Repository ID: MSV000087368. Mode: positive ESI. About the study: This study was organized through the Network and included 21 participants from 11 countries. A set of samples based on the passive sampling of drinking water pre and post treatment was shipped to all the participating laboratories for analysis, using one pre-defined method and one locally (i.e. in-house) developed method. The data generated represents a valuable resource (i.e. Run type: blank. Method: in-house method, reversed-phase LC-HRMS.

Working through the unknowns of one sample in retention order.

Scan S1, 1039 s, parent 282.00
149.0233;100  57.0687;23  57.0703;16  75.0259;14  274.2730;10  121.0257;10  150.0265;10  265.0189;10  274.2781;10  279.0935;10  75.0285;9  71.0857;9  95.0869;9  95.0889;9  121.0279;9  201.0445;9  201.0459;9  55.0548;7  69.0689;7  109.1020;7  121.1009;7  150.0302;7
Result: By mass alone: 71.0857 C5H11+, 57.0703 C4H9+. Formula: undetermined. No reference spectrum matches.

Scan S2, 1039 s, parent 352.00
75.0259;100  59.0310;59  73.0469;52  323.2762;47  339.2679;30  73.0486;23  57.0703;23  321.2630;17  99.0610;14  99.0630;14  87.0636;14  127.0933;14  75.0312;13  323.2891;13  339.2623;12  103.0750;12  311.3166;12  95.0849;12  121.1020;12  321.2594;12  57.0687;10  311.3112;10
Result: By mass alone: 57.0703 C4H9+. Formula: undetermined. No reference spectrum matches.

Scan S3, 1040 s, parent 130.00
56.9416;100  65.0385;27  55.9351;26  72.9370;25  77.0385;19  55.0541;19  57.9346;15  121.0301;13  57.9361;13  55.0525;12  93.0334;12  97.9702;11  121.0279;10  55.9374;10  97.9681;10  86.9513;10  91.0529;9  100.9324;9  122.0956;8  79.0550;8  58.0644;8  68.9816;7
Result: Formula: undetermined. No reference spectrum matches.

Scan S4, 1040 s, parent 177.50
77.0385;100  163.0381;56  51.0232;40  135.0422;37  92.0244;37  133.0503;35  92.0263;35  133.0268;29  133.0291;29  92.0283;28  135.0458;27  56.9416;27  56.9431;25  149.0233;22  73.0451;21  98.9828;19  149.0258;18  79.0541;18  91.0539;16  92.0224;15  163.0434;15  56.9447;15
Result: Formula: undetermined. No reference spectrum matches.

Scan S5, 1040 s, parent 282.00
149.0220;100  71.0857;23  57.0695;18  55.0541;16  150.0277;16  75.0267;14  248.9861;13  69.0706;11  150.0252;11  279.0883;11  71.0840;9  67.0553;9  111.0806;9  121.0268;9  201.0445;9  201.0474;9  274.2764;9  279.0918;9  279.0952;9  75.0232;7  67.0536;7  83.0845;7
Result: By mass alone: 71.0857 C5H11+, 57.0695 C4H9+, 55.0541 C4H7+. Formula: undetermined. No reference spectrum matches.

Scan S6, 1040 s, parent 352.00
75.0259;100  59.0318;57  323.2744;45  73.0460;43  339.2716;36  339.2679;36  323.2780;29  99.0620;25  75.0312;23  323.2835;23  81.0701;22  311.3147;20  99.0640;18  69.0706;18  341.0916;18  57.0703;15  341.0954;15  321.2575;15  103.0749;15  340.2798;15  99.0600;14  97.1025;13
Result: By mass alone: 81.0701 C6H9+, 57.0703 C4H9+. Formula: undetermined. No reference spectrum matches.

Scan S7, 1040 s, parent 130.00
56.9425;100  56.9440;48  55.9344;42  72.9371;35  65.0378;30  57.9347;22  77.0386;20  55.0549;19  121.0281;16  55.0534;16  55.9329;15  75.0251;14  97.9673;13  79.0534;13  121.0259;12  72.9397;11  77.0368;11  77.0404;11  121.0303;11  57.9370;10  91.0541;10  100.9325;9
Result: Formula: undetermined. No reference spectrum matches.

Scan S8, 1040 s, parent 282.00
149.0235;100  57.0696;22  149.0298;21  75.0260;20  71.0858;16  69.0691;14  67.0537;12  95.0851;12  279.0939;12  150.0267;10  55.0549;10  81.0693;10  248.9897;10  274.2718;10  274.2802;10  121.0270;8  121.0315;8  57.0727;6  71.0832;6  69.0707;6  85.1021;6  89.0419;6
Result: By mass alone: 71.0858 C5H11+, 57.0696 C4H9+. Formula: undetermined. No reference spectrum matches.

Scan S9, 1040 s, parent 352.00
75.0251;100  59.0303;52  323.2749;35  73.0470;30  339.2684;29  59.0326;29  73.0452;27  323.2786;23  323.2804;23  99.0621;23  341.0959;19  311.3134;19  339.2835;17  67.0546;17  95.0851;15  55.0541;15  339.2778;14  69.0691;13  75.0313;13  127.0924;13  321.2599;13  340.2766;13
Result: By mass alone: 67.0546 C5H7+, 55.0541 C4H7+. Formula: undetermined. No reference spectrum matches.

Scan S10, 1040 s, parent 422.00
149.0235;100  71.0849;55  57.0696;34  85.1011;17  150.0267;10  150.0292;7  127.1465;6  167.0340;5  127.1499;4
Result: By mass alone: 85.1011 C6H13+, 57.0696 C4H9+. Formula: undetermined. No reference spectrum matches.

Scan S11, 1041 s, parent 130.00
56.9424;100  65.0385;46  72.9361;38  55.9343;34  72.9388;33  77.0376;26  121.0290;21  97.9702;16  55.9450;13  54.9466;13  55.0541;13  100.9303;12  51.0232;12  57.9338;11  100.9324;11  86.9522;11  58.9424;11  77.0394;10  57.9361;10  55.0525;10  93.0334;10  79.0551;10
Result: Formula: undetermined. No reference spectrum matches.

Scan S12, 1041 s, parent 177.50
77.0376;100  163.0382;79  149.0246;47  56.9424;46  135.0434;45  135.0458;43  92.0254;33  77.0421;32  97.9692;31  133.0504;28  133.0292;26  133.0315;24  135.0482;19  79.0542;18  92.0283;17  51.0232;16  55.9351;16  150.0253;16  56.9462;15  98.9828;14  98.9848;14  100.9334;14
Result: Formula: undetermined. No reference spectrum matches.

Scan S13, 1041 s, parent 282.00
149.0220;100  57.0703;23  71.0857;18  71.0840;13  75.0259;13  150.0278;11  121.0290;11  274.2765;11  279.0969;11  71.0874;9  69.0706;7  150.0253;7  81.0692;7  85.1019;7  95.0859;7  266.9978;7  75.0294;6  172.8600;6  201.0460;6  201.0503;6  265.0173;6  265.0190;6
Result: By mass alone: 71.0857 C5H11+, 57.0703 C4H9+. Formula: undetermined. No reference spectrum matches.

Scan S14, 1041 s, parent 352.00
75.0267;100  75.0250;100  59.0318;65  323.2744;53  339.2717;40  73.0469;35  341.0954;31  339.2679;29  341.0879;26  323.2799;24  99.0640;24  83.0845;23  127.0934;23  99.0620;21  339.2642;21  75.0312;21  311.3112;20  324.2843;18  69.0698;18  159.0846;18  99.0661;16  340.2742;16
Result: By mass alone: 69.0698 C5H9+. Formula: undetermined. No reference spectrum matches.

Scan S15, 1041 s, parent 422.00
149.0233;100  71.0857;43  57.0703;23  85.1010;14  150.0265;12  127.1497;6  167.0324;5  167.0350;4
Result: By mass alone: 85.1010 C6H13+, 71.0857 C5H11+, 57.0703 C4H9+. Formula: undetermined. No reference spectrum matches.

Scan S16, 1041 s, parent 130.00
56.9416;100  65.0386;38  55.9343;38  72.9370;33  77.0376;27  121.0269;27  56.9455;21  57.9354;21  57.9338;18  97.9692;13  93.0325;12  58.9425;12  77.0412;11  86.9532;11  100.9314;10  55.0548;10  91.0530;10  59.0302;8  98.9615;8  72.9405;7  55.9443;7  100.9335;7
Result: Formula: undetermined. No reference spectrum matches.

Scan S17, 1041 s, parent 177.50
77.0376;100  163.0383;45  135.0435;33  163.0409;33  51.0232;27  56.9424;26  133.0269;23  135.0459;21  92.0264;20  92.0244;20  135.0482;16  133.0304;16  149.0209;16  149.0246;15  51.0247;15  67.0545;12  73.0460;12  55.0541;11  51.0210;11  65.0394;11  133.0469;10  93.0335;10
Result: Formula: undetermined. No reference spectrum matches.

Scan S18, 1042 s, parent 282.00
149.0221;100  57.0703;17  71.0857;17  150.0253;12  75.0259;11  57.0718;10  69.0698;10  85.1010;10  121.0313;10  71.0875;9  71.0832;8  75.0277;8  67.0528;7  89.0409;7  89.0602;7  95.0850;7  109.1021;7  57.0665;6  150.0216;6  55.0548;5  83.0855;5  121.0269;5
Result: By mass alone: 71.0857 C5H11+, 69.0698 C5H9+, 57.0703 C4H9+. Formula: undetermined. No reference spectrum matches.

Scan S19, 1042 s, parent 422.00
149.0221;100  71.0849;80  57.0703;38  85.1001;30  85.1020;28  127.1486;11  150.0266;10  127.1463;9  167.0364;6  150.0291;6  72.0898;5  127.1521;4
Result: By mass alone: 127.1486 C9H19+, 57.0703 C4H9+. Formula: undetermined. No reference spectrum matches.

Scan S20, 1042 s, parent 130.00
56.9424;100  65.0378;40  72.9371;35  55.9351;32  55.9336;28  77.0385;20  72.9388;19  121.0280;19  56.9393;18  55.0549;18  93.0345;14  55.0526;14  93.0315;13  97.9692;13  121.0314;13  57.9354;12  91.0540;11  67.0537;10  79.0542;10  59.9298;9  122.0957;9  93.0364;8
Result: Formula: undetermined. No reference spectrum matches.

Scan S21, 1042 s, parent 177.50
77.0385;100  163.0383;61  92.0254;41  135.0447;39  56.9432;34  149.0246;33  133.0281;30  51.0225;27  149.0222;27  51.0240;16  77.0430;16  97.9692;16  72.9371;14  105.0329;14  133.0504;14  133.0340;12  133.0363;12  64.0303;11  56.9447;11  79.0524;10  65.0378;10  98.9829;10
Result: Formula: undetermined. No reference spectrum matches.

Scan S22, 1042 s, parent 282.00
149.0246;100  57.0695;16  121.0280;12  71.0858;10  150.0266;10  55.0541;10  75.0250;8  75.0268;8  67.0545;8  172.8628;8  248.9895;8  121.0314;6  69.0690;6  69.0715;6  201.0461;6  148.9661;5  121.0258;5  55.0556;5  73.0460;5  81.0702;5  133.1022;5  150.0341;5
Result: By mass alone: 81.0702 C6H9+, 71.0858 C5H11+, 67.0545 C5H7+, 57.0695 C4H9+, 55.0541 C4H7+. Formula: undetermined. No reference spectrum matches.
